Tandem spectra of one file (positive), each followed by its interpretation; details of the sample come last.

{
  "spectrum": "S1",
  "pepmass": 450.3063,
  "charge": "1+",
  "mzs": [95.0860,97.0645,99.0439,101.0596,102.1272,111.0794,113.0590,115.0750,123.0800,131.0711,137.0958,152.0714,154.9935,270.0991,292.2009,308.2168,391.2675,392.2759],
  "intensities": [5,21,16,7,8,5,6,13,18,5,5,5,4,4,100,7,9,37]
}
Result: Small ions: 102.1272 C6H16N+, 101.0596 C5H9O2+, 99.0439 C5H7O2+. Formula: undetermined. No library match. tR 5.9 min.

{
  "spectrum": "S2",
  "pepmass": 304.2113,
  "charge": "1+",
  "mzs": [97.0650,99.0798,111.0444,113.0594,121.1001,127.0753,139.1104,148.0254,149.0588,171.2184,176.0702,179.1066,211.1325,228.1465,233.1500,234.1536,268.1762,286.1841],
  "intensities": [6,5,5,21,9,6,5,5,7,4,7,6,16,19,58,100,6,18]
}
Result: Small ions: 127.0753 C7H11O2+, 97.0650 C6H9O+. Formula: undetermined. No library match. tR 6.0 min.

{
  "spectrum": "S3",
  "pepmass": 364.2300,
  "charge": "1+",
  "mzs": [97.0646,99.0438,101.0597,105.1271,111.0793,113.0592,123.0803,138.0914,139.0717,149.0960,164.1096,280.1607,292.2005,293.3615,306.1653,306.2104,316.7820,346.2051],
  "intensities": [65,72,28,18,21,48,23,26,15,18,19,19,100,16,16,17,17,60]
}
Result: Small ions: 149.0960 C10H13O+, 138.0914 C8H12NO+, 123.0803 C8H11O+, 101.0597 C5H9O2+. Formula: undetermined. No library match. tR 5.3 min.

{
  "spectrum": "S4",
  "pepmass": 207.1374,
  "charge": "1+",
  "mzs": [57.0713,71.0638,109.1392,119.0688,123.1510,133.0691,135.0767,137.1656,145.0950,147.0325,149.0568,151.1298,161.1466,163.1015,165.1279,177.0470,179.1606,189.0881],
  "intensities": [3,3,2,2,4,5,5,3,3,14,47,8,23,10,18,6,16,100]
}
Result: Ion formula C13H19O2+; adduct and structure open. This scan alone may not settle the call. Much of the strong signal is not assigned to this ion. tR 5.9 min.

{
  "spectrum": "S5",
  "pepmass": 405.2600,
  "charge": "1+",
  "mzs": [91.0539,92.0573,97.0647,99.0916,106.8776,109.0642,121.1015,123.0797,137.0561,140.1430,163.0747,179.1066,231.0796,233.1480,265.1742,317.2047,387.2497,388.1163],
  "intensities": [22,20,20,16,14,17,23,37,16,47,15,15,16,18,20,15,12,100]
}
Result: Neutral losses: H2O to 387.2497. Small ions: 140.1430 C9H18N+, 121.1015 C9H13+, 99.0916 C5H11N2+, 97.0647 C6H9O+, 91.0539 C7H7+. Formula: undetermined. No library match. tR 5.8 min.

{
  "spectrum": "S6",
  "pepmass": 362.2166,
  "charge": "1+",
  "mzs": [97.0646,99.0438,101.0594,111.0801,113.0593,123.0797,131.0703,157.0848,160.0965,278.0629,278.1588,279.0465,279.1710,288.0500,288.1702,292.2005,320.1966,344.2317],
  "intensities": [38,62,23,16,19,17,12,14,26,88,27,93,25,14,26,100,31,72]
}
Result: Tentative composition C17H32NO7+. This scan alone may not settle the call. tR 6.5 min.

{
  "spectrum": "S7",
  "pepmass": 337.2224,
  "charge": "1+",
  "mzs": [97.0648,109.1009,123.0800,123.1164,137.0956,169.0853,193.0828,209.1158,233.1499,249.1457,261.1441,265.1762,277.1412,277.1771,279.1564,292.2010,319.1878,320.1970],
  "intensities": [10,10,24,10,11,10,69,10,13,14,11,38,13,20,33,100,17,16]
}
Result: Neutral losses: NH3 to 320.1970, CH3NO to 292.2010. Small ions: 123.1164 C9H15+, 109.1009 C8H13+, 97.0648 C6H9O+. Formula: undetermined. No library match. tR 5.5 min.

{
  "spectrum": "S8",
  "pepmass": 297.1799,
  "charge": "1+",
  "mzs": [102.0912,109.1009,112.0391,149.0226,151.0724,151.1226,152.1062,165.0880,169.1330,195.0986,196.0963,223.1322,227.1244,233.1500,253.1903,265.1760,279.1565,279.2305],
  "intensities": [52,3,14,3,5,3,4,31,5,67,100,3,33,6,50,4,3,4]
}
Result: Tentative composition C15H25N2O4+. This spectrum alone may not be enough to confirm it. (p = 0.63). tR 6.1 min.
Assigned peaks: 102.0912 C5H12NO+ | 112.0391 C5H6NO2+ | 152.1062 C9H14NO+ | 169.1330 C9H17N2O+ | 196.0963 C10H14NO3+ | 233.1500 C10H21N2O4+ loss of C5H4 | 253.1903 C14H25N2O2+ loss of CO2

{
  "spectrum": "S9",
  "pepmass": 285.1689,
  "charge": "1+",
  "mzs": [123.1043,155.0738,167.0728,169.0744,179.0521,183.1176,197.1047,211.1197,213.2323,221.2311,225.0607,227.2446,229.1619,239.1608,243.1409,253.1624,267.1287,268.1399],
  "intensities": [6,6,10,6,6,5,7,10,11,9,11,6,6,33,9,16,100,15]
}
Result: Tentative composition C15H25O5+. This scan alone may not settle the call. Much of the strong signal is not assigned to this ion. tR 4.8 min.

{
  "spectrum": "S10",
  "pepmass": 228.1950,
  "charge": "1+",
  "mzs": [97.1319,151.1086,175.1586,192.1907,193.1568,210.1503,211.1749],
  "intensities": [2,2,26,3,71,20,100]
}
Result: Ion formula C13H26NO2+; adduct and structure open. This scan alone may not settle the call. Much of the strong signal is not assigned to this ion. tR 6.2 min.

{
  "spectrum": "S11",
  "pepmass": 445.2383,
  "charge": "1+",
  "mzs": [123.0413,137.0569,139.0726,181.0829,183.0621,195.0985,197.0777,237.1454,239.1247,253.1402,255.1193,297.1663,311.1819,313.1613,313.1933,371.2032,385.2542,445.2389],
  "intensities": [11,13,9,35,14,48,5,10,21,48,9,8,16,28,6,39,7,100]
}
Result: Tentative composition C20H38NaO9+. (p = 0.69). tR 4.7 min.
Assigned peaks: 123.0413 C5H8NaO2+ | 137.0569 C6H10NaO2+ | 139.0726 C6H12NaO2+ | 181.0829 C8H14NaO3+ | 183.0621 C7H12NaO4+ | 195.0985 C9H16NaO3+ | 197.0777 C8H14NaO4+ | 237.1454 C12H22NaO3+ | 239.1247 C11H20NaO4+ | 253.1402 C12H22NaO4+ | 255.1193 C11H20NaO5+ | 297.1663 C14H26NaO5+ | 311.1819 C15H28NaO5+ | 313.1613 C14H26NaO6+ | 445.2389 precursor

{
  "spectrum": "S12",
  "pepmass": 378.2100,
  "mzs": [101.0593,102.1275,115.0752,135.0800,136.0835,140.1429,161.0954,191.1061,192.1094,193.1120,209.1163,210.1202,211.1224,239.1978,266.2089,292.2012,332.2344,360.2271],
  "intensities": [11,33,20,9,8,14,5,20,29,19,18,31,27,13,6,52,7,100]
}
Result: Small ions: 140.1429 C9H18N+, 115.0752 C6H11O2+, 102.1275 C6H16N+. Formula: undetermined. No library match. tR 6.3 min.

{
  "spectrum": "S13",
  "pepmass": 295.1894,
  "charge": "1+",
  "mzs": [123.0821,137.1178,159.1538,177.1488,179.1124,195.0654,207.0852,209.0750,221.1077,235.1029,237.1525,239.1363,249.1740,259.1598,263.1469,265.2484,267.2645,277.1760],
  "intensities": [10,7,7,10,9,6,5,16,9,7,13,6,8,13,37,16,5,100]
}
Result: Tentative composition C17H27O4+. tR 5.9 min.

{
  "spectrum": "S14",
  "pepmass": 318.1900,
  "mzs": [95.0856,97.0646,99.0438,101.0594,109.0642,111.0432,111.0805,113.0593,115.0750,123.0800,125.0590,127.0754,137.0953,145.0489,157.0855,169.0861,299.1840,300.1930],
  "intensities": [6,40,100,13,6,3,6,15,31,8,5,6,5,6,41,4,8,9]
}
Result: Ranked ion formulas (unconfirmed): C15H28NO6+ 0.74. Under C15H28NO6+: fragment formulas: 169.0861 C9H13O3+, 157.0855 C8H13O3+, 145.0489 C6H9O4+, 137.0953 C9H13O+, 127.0754 C7H11O2+, 125.0590 C7H9O2+, 123.0800 C8H11O+, 115.0750 C6H11O2+, 113.0593 C6H9O2+, 111.0805 C7H11O+, 109.0642 C7H9O+, 101.0594 C5H9O2+, 99.0438 C5H7O2+, 97.0646 C6H9O+, 95.0856 C7H11+. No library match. tR 5.7 min.

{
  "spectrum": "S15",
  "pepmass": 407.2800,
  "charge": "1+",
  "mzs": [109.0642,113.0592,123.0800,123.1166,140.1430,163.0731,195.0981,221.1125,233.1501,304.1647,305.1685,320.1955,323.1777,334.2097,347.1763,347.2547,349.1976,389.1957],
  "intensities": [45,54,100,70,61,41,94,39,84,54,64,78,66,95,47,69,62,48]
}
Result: Small ions: 140.1430 C9H18N+, 123.1166 C9H15+. Formula: undetermined. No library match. tR 5.4 min.

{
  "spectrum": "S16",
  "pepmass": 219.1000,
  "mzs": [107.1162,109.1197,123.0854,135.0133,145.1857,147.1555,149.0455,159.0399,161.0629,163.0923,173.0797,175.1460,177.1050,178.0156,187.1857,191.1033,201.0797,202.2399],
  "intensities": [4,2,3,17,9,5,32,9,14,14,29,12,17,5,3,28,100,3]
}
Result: Ion formula C13H15O3+; adduct and structure open. This scan alone may not settle the call. Much of the strong signal is not assigned to this ion. tR 6.4 min.

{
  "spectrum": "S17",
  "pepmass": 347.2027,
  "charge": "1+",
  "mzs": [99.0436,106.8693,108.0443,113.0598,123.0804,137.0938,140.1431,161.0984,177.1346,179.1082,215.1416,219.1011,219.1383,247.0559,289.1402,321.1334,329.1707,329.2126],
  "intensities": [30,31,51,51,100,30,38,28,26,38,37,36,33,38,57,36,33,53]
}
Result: Small ions: 140.1431 C9H18N+, 123.0804 C8H11O+, 113.0598 C6H9O2+, 108.0443 C6H6NO+. Formula: undetermined. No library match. tR 5.1 min.

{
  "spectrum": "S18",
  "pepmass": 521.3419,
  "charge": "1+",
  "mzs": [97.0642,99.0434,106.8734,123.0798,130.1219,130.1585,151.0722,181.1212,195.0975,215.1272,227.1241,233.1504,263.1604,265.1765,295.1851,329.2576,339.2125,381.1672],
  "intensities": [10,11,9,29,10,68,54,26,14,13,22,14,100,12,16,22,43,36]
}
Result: Small ions: 130.1585 C8H20N+. Formula: undetermined. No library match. tR 6.4 min.

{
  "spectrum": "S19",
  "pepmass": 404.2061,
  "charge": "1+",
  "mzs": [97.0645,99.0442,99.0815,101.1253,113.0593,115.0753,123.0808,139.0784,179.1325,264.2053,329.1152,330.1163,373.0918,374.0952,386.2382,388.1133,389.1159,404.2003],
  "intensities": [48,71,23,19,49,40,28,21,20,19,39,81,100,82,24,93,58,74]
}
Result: Tentative composition C22H30NO6+. This scan alone may not settle the call. tR 6.5 min.

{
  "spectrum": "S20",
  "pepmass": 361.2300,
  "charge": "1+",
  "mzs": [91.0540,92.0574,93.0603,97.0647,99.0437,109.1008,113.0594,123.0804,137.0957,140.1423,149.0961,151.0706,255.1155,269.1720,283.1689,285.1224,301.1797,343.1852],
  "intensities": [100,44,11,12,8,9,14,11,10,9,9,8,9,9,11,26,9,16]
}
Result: Small ions: 149.0961 C10H13O+, 140.1423 C9H18N+, 123.0804 C8H11O+, 109.1008 C8H13+, 97.0647 C6H9O+, 91.0540 C7H7+. Formula: undetermined. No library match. tR 5.5 min.

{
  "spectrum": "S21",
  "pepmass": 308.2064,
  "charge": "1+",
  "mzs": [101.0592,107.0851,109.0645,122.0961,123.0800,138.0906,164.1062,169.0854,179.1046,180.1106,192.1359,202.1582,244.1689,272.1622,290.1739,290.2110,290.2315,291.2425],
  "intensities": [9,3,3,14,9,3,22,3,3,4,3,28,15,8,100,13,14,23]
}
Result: Formula: undetermined. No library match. tR 5.7 min.

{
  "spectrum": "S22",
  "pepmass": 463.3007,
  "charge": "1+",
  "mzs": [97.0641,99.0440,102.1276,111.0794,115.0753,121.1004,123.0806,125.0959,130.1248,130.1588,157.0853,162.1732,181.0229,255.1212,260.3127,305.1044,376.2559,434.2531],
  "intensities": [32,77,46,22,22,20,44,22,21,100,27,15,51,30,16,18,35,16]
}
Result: Small ions: 130.1588 C8H20N+, 125.0959 C8H13O+, 123.0806 C8H11O+, 121.1004 C9H13+, 115.0753 C6H11O2+, 102.1276 C6H16N+, 99.0440 C5H7O2+. Formula: undetermined. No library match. tR 5.9 min.

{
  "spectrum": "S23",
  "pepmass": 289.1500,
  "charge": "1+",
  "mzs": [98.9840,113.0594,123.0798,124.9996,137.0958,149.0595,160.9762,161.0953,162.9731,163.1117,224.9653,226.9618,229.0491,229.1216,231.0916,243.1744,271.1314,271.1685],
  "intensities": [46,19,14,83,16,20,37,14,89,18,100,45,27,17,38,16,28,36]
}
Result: Formula: undetermined. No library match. tR 5.7 min.

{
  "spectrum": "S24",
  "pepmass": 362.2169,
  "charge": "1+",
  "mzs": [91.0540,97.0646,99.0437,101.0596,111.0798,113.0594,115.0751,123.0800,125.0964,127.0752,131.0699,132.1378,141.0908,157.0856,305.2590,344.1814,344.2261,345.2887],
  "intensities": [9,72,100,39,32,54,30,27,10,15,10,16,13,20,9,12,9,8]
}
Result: Likely formula C17H28O7 ([M+NH4]+, ion C17H32NO7+). (p = 0.78). tR 5.4 min.
Assigned peaks: 91.0540 C7H7+ | 97.0646 C6H9O+ | 99.0437 C5H7O2+ | 101.0596 C5H9O2+ | 111.0798 C7H11O+ | 113.0594 C6H9O2+ | 115.0751 C6H11O2+ | 123.0800 C8H11O+ | 125.0964 C8H13O+ | 127.0752 C7H11O2+ | 131.0699 C6H11O3+ | 141.0908 C8H13O2+ | 157.0856 C8H13O3+ | 344.1814 C17H28O7+•

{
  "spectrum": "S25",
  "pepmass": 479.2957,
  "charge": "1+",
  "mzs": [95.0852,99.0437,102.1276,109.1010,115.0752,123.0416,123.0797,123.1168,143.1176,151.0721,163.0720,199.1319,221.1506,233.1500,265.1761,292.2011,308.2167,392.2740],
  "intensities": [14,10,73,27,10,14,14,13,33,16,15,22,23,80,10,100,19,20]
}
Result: Tentative composition C27H43O7+. This scan alone may not settle the call. tR 5.9 min.

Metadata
Organism or sample type: Homo sapiens
Mass spectrometer: LTQ Orbitrap Velos
Preparation in this study: MPLEx chloroform/methanol extraction of cells, lipid (organic) phase dried; LC-MS/MS lipidomics in positive mode on a C18 HSS T3 column, LTQ Orbitrap Velos.
Method: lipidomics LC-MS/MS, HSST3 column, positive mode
Material: primary lung fibroblasts
Time: 0 h
Treatment: icMERS-CoV infection
Project: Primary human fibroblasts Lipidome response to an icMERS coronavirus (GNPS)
